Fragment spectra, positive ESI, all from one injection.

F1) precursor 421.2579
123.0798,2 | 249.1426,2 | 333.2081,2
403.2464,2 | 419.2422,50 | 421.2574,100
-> C22H38NaO6+; most likely C22H38O6 as [M+Na]+. No structure assigned. tR 6.0 min.

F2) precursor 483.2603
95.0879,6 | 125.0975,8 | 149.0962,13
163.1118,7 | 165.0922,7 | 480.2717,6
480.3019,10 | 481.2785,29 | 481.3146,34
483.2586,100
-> C23H40NaO9+; most likely C23H40O9 as [M+Na]+. No structure assigned. A better scan would help confirm this. Estimated probability 0.89. tR 6.4 min.
Fragment ions: 149.0962 C10H13O+; 163.1118 C11H15O+; 165.0922 C10H13O2+; 483.2586 C23H40NaO9+ (precursor)

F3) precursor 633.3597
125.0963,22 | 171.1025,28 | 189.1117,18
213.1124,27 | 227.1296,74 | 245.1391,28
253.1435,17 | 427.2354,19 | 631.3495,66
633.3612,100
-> Tentative formulas, best first: C35H53O10+ 0.11. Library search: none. tR 6.0 min.

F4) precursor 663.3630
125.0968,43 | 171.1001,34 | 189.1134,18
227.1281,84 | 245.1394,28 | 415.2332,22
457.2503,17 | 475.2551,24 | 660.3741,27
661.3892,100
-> Formula: undetermined. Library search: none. tR 5.9 min.

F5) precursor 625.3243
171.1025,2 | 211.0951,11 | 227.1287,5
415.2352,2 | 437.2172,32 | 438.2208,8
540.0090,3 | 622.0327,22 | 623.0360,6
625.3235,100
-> Best ion formula, uncertain: C30H50NaO12+. tR 6.4 min.
Fragment ions: 171.1025 C9H15O3+; 227.1287 C12H19O4+; 415.2352 C21H35O8+; 625.3235 C30H50NaO12+ (precursor)

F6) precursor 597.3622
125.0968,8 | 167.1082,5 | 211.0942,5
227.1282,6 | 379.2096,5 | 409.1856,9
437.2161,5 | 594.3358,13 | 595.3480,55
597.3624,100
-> Tentative formulas, best first: C32H53O10+ 0.68; C36H53O5S+ 0.12. If right, neutral C32H52O10, [M+H]+. If C32H53O10+: fragments: 437.2161 C23H33O8+, 409.1856 C21H29O8+, 379.2096 C21H31O6+, 227.1282 C12H19O4+, 211.0942 C11H15O4+, 167.1082 C10H15O2+. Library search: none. tR 6.1 min.

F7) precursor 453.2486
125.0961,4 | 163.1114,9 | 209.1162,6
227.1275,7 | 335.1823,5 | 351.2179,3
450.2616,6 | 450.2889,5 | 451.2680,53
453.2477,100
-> Ion formula C24H37O8+; adduct and structure open. Another ion of the same compound would help confirm this. tR 5.9 min.

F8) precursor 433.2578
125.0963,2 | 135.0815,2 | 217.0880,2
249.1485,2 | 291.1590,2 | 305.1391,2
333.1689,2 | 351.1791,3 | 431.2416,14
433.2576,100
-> Best ion formula, uncertain: C25H37O6+. Estimated probability 0.59. tR 6.0 min.
Fragment ions: 135.0815 C9H11O+; 217.0880 C13H13O3+; 249.1485 C15H21O3+ loss of C10H16O3; 291.1590 C17H23O4+ loss of C8H14O2; 305.1391 C17H21O5+ loss of C8H16O; 333.1689 C19H25O5+ loss of C6H12O; 351.1791 C19H27O6+ loss of C6H10; 433.2576 C25H37O6+ (precursor)

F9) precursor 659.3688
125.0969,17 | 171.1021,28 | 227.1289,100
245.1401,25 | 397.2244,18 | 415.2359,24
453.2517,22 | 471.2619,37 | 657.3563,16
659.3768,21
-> Tentative formulas, best first: C39H51N2O7+ 0.12. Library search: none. tR 6.4 min.

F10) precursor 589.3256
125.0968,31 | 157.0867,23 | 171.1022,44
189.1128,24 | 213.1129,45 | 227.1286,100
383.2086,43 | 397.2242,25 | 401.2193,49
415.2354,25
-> Best ion formula, uncertain: C29H49O12+. tR 6.2 min.
Fragment ions: 157.0867 C8H13O3+; 171.1022 C9H15O3+; 189.1128 C9H17O4+; 213.1129 C11H17O4+; 227.1286 C12H19O4+; 383.2086 C20H31O7+; 397.2242 C21H33O7+ loss of C8H16O5; 401.2193 C20H33O8+ loss of C9H16O4; 415.2354 C21H35O8+ loss of C8H14O4

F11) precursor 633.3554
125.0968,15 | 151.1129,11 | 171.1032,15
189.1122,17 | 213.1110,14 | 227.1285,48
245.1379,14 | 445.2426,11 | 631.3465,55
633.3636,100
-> Tentative formulas, best first: C34H53N2O7S+ 0.14. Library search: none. tR 6.0 min.

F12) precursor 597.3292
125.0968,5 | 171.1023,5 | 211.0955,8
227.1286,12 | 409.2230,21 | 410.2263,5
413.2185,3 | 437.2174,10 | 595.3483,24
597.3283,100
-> Ion formula C29H50NaO11+; adduct and structure open. Estimated probability 0.98. tR 6.3 min.
Fragment ions: 171.1023 C9H15O3+; 227.1286 C12H19O4+; 437.2174 C21H34NaO8+ loss of C8H16O3; 597.3283 C29H50NaO11+ (precursor)

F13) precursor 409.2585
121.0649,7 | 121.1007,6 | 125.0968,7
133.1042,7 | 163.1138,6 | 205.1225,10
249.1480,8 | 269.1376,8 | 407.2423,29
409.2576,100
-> Best ion formula, uncertain: C23H37O6+. Estimated probability 0.78. tR 6.1 min.
Fragment ions: 121.0649 C8H9O+; 121.1007 C9H13+; 205.1225 C13H17O2+; 249.1480 C15H21O3+ loss of C8H16O3; 269.1376 C14H21O5+ loss of C9H16O; 409.2576 C23H37O6+ (precursor)

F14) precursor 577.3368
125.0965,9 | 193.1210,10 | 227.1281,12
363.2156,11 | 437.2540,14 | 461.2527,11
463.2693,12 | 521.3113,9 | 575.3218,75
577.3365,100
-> Tentative formulas, best first: C32H49O9+ 0.13. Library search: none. tR 6.1 min.

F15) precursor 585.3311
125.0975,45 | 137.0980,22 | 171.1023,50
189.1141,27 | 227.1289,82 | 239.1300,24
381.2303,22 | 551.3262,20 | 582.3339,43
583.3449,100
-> Formula: undetermined. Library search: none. tR 6.4 min.

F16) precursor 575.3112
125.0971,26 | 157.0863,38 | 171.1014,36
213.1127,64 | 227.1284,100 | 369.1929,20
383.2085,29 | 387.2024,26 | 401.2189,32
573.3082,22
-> Best ion formula, uncertain: C28H47O12+. tR 6.0 min.
Fragment ions: 157.0863 C8H13O3+; 171.1014 C9H15O3+; 213.1127 C11H17O4+; 227.1284 C12H19O4+; 369.1929 C19H29O7+; 383.2085 C20H31O7+ loss of C8H16O5; 387.2024 C19H31O8+ loss of C9H16O4; 401.2189 C20H33O8+ loss of C8H14O4

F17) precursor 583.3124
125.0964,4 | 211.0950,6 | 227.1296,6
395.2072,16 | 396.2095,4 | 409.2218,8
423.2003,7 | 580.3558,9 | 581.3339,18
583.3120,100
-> Best ion formula, uncertain: C28H48NaO11+. Another ion of the same compound would help confirm this. Estimated probability 0.74. tR 6.1 min.
Fragment ions: 227.1296 C12H19O4+; 423.2003 C20H32NaO8+ loss of C8H16O3; 583.3120 C28H48NaO11+ (precursor)

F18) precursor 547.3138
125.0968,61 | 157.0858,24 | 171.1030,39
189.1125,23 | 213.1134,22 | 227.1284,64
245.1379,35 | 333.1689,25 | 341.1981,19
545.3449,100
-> Formula: undetermined. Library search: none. tR 5.9 min.

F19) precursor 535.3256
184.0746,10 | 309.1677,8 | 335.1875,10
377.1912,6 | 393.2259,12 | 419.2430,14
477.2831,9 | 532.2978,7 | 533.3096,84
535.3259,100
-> Tentative formulas, best first: C30H47O8+ 0.40. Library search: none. tR 5.9 min.

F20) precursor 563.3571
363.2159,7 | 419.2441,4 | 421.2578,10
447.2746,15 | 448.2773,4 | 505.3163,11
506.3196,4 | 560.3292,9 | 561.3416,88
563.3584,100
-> Tentative formulas, best first: C32H51O8+ 0.22. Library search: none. tR 6.5 min.

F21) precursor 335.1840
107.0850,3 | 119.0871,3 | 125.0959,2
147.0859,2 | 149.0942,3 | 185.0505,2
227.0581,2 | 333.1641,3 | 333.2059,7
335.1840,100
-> Best ion formula, uncertain: C17H28NaO5+. This spectrum alone may not be enough to confirm it. tR 5.8 min.

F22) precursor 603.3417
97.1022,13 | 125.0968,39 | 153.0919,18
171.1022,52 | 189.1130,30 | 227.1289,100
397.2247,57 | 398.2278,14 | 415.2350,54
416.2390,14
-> Best ion formula, uncertain: C30H51O12+. tR 6.4 min.
Fragment ions: 97.1022 C7H13+; 153.0919 C9H13O2+; 171.1022 C9H15O3+; 189.1130 C9H17O4+; 227.1289 C12H19O4+; 397.2247 C21H33O7+; 415.2350 C21H35O8+ loss of C9H16O4

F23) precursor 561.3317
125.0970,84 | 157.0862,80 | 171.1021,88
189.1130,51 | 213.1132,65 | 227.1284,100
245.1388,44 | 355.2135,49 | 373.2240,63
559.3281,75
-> Tentative formulas, best first: C28H49O11+ 0.26; C34H45N2O5+ 0.14. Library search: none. tR 6.1 min.

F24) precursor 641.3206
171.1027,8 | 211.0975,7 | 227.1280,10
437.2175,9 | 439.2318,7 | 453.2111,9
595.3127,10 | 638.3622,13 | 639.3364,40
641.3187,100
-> Mass differences fit CH2O2 to 595.3127. Formula: undetermined. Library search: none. tR 6.0 min.

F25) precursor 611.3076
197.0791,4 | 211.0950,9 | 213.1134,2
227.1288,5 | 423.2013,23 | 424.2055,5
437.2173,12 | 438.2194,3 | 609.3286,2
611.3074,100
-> Best ion formula, uncertain: C29H48NaO12+. tR 6.2 min.
Fragment ions: 213.1134 C11H17O4+; 227.1288 C12H19O4+; 611.3074 C29H48NaO12+ (precursor)

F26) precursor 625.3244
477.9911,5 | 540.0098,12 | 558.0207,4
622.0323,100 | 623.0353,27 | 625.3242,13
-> Best ion formula, uncertain: C30H50NaO12+. A better scan would help confirm this. Some main peaks are unassigned, so the spectrum may be mixed. tR 6.4 min.

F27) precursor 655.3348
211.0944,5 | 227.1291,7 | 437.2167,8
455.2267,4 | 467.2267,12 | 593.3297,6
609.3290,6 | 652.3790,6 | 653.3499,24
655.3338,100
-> Best ion formula, uncertain: C31H52NaO13+. Estimated probability 0.56. tR 6.1 min.
Fragment ions: 227.1291 C12H19O4+; 593.3297 C30H50NaO10+ loss of CH2O3; 609.3290 C30H50NaO11+ loss of CH2O2; 655.3338 C31H52NaO13+ (precursor)

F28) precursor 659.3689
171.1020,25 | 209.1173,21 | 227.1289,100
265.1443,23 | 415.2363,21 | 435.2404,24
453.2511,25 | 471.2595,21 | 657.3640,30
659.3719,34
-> Tentative formulas, best first: C32H55N2O12+ 0.08. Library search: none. tR 6.2 min.

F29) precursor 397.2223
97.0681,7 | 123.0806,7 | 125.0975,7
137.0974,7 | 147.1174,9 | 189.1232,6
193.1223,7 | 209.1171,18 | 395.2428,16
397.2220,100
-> Formula: undetermined. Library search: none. tR 6.5 min.

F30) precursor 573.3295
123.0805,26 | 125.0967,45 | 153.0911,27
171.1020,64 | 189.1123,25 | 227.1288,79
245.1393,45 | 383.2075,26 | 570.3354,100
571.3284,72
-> Formula: undetermined. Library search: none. tR 6.2 min.

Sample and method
Source: Homo sapiens
MS platform: maXis
Study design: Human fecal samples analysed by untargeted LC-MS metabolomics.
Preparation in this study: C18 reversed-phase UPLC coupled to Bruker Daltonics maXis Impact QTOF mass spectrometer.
Material: feces
Method: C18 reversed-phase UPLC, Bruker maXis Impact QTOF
Data set: ONR - Human- QTOF
Accession: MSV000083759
